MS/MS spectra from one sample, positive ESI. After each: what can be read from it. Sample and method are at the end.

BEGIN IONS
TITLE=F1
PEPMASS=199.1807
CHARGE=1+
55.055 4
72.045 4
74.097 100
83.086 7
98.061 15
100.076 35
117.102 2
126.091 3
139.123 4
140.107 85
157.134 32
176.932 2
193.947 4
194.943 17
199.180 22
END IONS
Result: [M+H]+ of C11H22N2O; best candidate, uncertain: 3-cyclohexyl-1,1-diethylurea, CCN(CC)C(=O)NC1CCCCC1. Confidence 0.56. Observed at 2.9 min.
Candidates for C11H22N2O [M+H]+, with the chance of each: 3-cyclohexyl-1,1-diethylurea, CCN(CC)C(=O)NC1CCCCC1 56%; something else 44%
Assigned peaks: 199.180 C11H23N2O+ precursor; 157.134 C8H17N2O+; 140.107 C8H14NO+; 139.123 C8H15N2+; 100.076 C5H10NO+; 98.061 C5H8NO+; 83.086 C6H11+; 74.097 C4H12N+

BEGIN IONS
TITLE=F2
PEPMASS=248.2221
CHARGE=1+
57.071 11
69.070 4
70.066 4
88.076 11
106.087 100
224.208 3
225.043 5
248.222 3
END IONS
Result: Likely formula C13H29NO3 ([M+H]+, ion C13H30NO3+). Confidence 0.82. Observed at 3.1 min.
Assigned peaks: 248.222 C13H30NO3+ precursor; 106.087 C4H12NO2+; 88.076 C4H10NO+; 57.071 C4H9+

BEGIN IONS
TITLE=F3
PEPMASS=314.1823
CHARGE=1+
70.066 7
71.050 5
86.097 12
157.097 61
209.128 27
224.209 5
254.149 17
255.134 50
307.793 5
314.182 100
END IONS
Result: Low-mass fragments fit 86.097 C5H12N+, 70.066 C4H8N+. Commonly read as 86.097 (leucine or isoleucine immonium), though other structures fit. No confident formula. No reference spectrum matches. Observed at 3.1 min.

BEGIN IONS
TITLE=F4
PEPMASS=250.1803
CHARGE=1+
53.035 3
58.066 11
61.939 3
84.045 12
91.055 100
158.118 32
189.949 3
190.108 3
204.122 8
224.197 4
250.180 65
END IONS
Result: Likely formula C15H24NO2 ([M]+, ion C15H24NO2+). Confidence 0.89. Observed at 3.3 min.
Candidates for C15H24NO2 [M]+, with the chance of each: C[N+](C)(CCCCCC(=O)O)Cc1ccccc1 (in silico) 23%; something else 77%
Assigned peaks: 250.180 C15H24NO2+ precursor; 158.118 C8H16NO2+; 91.055 C7H7+; 84.045 C4H6NO+; 58.066 C3H8N+

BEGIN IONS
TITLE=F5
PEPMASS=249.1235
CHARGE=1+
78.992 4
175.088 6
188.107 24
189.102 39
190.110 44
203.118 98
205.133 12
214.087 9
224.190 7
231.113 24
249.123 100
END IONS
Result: Likely formula C13H16N2O3 ([M+H]+, ion C13H17N2O3+). Confidence 0.71. Observed at 3.3 min.
Assigned peaks: 249.123 C13H17N2O3+ precursor; 231.113 C13H15N2O2+; 214.087 C13H12NO2+; 205.133 C12H17N2O+; 203.118 C12H15N2O+; 190.110 C11H14N2O+•; 189.102 C11H13N2O+; 188.107 C12H14NO+; 175.088 C10H11N2O+

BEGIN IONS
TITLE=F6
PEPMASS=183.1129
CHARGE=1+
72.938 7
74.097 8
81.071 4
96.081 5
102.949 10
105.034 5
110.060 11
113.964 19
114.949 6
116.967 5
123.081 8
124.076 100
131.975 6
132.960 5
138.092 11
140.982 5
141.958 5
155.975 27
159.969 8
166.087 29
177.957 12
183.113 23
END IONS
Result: Tentative composition C9H15N2O2+. Confidence 0.68. Observed at 3.3 min.
Assigned peaks: 183.113 C9H15N2O2+ precursor; 166.087 C9H12NO2+; 138.092 C8H12NO+; 124.076 C7H10NO+; 123.081 C8H11O+; 110.060 C6H8NO+; 105.034 C7H5O+; 96.081 C6H10N+; 81.071 C6H9+; 74.097 C4H12N+

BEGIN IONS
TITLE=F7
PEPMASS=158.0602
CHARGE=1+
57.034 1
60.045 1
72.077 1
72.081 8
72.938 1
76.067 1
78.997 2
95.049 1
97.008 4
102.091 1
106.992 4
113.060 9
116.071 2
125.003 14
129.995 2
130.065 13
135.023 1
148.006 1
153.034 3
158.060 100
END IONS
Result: Tentative composition C10H8NO+. This spectrum alone may not be enough to confirm it. Observed at 3.6 min.

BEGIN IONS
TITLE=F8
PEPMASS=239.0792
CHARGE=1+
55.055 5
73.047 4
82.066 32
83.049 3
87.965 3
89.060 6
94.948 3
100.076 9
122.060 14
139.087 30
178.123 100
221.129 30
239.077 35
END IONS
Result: Low-mass fragments fit 139.087 C7H11N2O+, 122.060 C7H8NO+, 100.076 C5H10NO+, 89.060 C4H9O2+, 82.066 C5H8N+. No confident formula. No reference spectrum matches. Observed at 3.6 min.

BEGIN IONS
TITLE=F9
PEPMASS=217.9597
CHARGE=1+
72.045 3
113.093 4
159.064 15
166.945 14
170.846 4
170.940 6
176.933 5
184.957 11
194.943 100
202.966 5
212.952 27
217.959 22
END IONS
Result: Likely inorganic or metal-containing ion. Confidence 0.80. Observed at 3.7 min.

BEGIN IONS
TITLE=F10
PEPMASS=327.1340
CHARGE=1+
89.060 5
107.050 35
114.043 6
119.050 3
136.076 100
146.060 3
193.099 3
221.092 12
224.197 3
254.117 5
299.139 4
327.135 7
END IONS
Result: Likely O=C1NC(Cc2ccc(O)cc2)C(=O)NC1Cc1ccc(O)cc1 or a close isomer (C18H18N2O4, [M+H]+). Confidence 0.78. Observed at 3.8 min.
Candidates for C18H18N2O4 [M+H]+, with the chance of each: O=C1NC(Cc2ccc(O)cc2)C(=O)NC1Cc1ccc(O)cc1 78%; something else 22%
Assigned peaks: 327.135 C18H19N2O4+ precursor; 299.139 C17H19N2O3+; 254.117 C16H16NO2+; 221.092 C11H13N2O3+; 136.076 C8H10NO+; 107.050 C7H7O+

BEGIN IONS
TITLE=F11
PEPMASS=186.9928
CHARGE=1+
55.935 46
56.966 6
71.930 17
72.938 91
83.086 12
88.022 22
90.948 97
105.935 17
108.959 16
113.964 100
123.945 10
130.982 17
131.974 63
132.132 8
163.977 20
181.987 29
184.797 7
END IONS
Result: Likely inorganic or metal-containing ion. Confidence 0.80. Observed at 3.8 min.

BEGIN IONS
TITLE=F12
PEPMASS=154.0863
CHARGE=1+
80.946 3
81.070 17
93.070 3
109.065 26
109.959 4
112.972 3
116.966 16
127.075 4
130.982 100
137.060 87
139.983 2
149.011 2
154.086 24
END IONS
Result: The ion is C8H12NO2+. Confidence 0.99. Observed at 4.0 min.
Assigned peaks: 154.086 C8H12NO2+ precursor; 137.060 C8H9O2+; 127.075 C7H11O2+; 109.065 C7H9O+; 81.070 C6H9+

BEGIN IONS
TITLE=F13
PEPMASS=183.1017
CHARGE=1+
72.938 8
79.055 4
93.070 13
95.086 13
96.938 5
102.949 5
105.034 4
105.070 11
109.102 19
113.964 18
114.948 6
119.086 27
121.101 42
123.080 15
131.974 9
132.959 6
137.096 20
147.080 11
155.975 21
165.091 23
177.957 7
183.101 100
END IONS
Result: Likely formula C10H14O3 ([M+H]+, ion C10H15O3+). Confidence 0.89. Observed at 4.3 min.
Assigned peaks: 183.101 C10H15O3+ precursor; 165.091 C10H13O2+; 147.080 C10H11O+; 137.096 C9H13O+; 123.080 C8H11O+; 121.101 C9H13+; 119.086 C9H11+; 109.102 C8H13+; 105.070 C8H9+; 105.034 C7H5O+; 95.086 C7H11+; 93.070 C7H9+; 79.055 C6H7+

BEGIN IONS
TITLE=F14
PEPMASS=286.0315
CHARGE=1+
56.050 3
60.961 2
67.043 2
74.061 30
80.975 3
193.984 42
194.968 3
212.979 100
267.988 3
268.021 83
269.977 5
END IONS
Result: Mass differences fit H2O to 268.021. Formula candidates: C10H12N3O3S2+ 0.86. Top candidate: [M+H]+ of C10H11N3O3S2. Assuming C10H12N3O3S2+: fragments: 268.021 C10H10N3O2S2+, 212.979 C7H5N2O2S2+, 193.984 C7H4N3S2+, 74.061 C3H8NO+. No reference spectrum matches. Observed at 4.4 min.

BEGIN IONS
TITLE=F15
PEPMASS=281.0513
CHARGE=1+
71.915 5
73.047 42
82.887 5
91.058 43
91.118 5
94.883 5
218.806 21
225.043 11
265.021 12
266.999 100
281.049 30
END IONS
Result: Likely siloxane background ion. Confidence 0.95. Observed at 4.5 min.

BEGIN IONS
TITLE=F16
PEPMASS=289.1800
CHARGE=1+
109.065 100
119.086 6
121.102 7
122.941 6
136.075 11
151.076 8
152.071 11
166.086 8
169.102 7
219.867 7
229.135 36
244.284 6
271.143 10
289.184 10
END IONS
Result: Tentative composition C18H25O3+. Confidence 0.81. Observed at 4.5 min.
Candidates for C18H24O3 [M+H]+, with the chance of each: CC12CCC3C(CCC4=CC(=O)CC43C)C1CCC(=O)O2 16%; CC12CC(O)C3C4CCC(=O)C=C4CCC3C1CCC2=O 14%; C=CC1C2CCC3=CC(=O)CCC3C2CCC1(C)C(=O)O 11%; something else 59%
Assigned peaks: 289.184 C18H25O3+ precursor; 169.102 C13H13+; 151.076 C9H11O2+; 121.102 C9H13+; 119.086 C9H11+; 109.065 C7H9O+

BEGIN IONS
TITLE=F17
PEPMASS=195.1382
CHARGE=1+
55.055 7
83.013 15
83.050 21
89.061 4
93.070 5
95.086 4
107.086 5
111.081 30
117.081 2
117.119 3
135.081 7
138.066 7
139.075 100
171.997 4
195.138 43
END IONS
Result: Likely formula C12H18O2 ([M+H]+, ion C12H19O2+). Confidence 0.84. Observed at 4.6 min.
Candidates for C12H18O2 [M+H]+, with the chance of each: 2,9-dimethyldeca-2,8-diene-4,7-dione, CC(C)=CC(=O)CCC(=O)C=C(C)C 39%; something else 61%
Assigned peaks: 195.138 C12H19O2+ precursor; 139.075 C8H11O2+; 135.081 C9H11O+; 111.081 C7H11O+; 107.086 C8H11+; 95.086 C7H11+; 93.070 C7H9+; 83.050 C5H7O+; 83.013 C4H3O2+; 55.055 C4H7+

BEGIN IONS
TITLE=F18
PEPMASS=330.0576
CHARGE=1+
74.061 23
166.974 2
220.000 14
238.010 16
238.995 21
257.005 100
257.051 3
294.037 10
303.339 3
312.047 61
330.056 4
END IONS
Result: Mass differences fit H2O to 312.047, C3H9NO2 to 238.995. Low-mass fragments fit 74.061 C3H8NO+. Formula candidates: C11H12N3O9+ 0.30. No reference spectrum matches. Observed at 4.6 min.

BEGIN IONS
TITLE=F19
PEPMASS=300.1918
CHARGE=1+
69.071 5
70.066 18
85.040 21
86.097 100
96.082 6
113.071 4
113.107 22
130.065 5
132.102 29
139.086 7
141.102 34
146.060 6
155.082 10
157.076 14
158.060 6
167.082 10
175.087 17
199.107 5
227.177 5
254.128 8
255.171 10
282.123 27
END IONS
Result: Likely formula C14H25N3O4 ([M+H]+, ion C14H26N3O4+). Confidence 0.82. Observed at 4.6 min.
Candidates for C14H25N3O4 [M+H]+, with the chance of each: Pro-Ala-Ile, CCC(C)C(NC(=O)C(C)NC(=O)C1CCCN1)C(=O)O 26%; something else 74%
Assigned peaks: 255.171 C13H23N2O3+; 167.082 C8H11N2O2+; 158.060 C10H8NO+; 157.076 C10H9N2+; 155.082 C7H11N2O2+; 146.060 C9H8NO+; 141.102 C7H13N2O+; 139.086 C7H11N2O+; 132.102 C6H14NO2+; 130.065 C9H8N+; 113.107 C6H13N2+; 113.071 C5H9N2O+; 96.082 C6H10N+; 86.097 C5H12N+; 85.040 C3H5N2O+; 70.066 C4H8N+; 69.071 C5H9+

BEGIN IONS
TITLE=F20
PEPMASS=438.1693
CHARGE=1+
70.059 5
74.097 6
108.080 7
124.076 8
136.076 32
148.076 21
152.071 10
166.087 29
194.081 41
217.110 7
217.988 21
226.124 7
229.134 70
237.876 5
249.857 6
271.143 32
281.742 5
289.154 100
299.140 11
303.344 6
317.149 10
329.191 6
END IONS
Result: Low-mass fragments fit 152.071 C8H10NO2+, 136.076 C8H10NO+, 124.076 C7H10NO+, 74.097 C4H12N+. Commonly read as 136.076 (tyrosine immonium), though other structures fit. No confident formula. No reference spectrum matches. Observed at 4.7 min.

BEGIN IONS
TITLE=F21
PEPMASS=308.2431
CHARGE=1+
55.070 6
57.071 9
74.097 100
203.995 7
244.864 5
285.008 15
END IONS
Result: Formula candidates: C15H34NO5+ 0.55. Assuming C15H34NO5+: fragments: 74.097 C4H12N+, 57.071 C4H9+. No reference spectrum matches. Observed at 4.7 min.

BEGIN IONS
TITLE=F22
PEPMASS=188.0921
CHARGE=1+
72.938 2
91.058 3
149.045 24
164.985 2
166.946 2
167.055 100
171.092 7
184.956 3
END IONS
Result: Likely siloxane background ion. Confidence 0.95. Observed at 4.7 min.

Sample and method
Species: Stanieria cyanosphaera SAG 33.87
Mass spectrometer: Q Exactive HF
Extract: solid-phase extraction of supernatant
Method: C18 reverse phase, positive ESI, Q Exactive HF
Material: culture supernatant (SPE)
Study: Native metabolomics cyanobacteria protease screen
